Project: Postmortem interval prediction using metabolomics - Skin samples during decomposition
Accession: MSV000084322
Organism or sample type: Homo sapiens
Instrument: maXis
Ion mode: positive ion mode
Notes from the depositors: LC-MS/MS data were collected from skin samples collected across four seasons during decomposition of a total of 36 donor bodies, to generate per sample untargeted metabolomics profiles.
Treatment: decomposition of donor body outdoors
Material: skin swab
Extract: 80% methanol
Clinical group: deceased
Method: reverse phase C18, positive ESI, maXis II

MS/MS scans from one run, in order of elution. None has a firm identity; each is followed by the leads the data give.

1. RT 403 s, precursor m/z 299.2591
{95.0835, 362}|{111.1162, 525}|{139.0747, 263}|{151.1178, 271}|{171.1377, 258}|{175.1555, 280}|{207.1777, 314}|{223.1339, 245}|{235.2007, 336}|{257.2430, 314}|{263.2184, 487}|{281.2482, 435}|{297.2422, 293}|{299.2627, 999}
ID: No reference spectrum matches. No formula scored well. Losses from the precursor: H2O to 281.2482. Fragments with one fitting formula: 111.1162 C8H15+.

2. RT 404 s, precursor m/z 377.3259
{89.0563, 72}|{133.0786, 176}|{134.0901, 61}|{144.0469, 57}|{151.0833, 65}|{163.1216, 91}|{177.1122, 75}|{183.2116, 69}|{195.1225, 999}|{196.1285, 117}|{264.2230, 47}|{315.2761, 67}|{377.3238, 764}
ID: Best ion formula, uncertain: C21H45O5+.
Assigned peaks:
183.2116 C13H27+
195.1225 C8H19O5+
377.3238 C21H45O5+ (precursor)
Ranked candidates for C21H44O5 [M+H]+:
0.35 2-[2-[2-(2-tridecoxyethoxy)ethoxy]ethoxy]ethanol, CCCCCCCCCCCCCOCCOCCOCCOCCO
0.65 none of these

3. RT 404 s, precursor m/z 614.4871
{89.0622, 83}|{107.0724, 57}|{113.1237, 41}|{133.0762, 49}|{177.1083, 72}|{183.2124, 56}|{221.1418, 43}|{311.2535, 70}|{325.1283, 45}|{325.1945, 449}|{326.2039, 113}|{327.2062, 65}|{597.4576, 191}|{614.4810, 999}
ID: Best ion formula, uncertain: C31H68NO10+. This scan alone may not settle the call.

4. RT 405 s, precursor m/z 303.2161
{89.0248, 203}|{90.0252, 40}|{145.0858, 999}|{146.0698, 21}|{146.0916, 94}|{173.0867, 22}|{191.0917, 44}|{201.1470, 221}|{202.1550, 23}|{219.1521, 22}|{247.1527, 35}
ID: Likely dibutyl 2-butoxybutanedioate, CCCCOC(=O)CC(OCCCC)C(=O)OCCCC (C16H30O5, [M+H]+).
Assigned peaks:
89.0248 C3H5O3+
145.0858 C7H13O3+
191.0917 C8H15O5+
201.1470 C11H21O3+
Ranked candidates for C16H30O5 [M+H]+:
0.71 dibutyl 2-butoxybutanedioate, CCCCOC(=O)CC(OCCCC)C(=O)OCCCC
0.03 bis(2-methylpropyl) 2-(2-methylpropoxy)butanedioate, CC(C)COC(=O)CC(OCC(C)C)C(=O)OCC(C)C
0.26 none of these

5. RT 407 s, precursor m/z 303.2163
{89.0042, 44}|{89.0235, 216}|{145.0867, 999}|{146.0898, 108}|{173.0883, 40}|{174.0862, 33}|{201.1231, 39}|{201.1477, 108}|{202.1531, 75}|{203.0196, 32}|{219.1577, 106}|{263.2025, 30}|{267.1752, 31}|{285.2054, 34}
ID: Best ion formula, uncertain: C16H31O5+. This scan alone may not settle the call.
Assigned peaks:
89.0235 C3H5O3+
145.0867 C7H13O3+
201.1477 C11H21O3+
219.1577 C11H23O4+
Ranked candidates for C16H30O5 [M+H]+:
0.13 dibutyl 2-butoxybutanedioate, CCCCOC(=O)CC(OCCCC)C(=O)OCCCC
0.87 none of these

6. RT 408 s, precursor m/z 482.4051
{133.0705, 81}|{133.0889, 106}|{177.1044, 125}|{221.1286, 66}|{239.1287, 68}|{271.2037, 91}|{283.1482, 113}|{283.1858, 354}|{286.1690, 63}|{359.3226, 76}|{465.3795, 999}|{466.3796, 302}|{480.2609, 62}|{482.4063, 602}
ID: Ion C25H56NO7+, likely [M+NH4]+ of C25H52O7; structure open. Likely class: Organooxygen compounds. This scan alone may not settle the call.
Assigned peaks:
465.3795 C25H53O7+
482.4063 C25H56NO7+ (precursor)
Ranked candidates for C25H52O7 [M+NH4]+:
0.27 CCCCCCCCCCCCCOCCOCCOCCOCCOCCOCCO
0.12 CC(C)CCCCCCCCCCOCCOCCOCCOCCOCCOCCO
0.61 none of these

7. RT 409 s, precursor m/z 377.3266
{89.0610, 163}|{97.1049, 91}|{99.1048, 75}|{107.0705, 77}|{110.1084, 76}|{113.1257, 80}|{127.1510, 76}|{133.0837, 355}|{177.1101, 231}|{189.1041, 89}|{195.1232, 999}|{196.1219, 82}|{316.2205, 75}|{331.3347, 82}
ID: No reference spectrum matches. No formula scored well. Fragments with one fitting formula: 89.0610 C4H9O2+. Commonly read as 89.0610 (polyethylene glycol unit), though other structures fit.

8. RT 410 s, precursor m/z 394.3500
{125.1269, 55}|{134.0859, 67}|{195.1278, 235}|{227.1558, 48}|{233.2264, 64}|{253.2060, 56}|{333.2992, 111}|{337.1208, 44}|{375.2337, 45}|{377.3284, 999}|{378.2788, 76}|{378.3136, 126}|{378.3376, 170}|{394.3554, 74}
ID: Ion C21H48NO5+, likely [M+NH4]+ of C21H44O5; structure open. Likely class: Organooxygen compounds. This scan alone may not settle the call.
Assigned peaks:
333.2992 C19H41O4+
377.3284 C21H45O5+
394.3554 C21H48NO5+ (precursor)
Ranked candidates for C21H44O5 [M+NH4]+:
0.19 2-[2-[2-(2-tridecoxyethoxy)ethoxy]ethoxy]ethanol, CCCCCCCCCCCCCOCCOCCOCCOCCO
0.08 2-[2-[2-[2-(11-methyldodecoxy)ethoxy]ethoxy]ethoxy]ethanol, CC(C)CCCCCCCCCCOCCOCCOCCOCCO
0.03 CCCCCCCCCC(C)CCOCCOCCOCCOCCO (in silico)
0.70 none of these
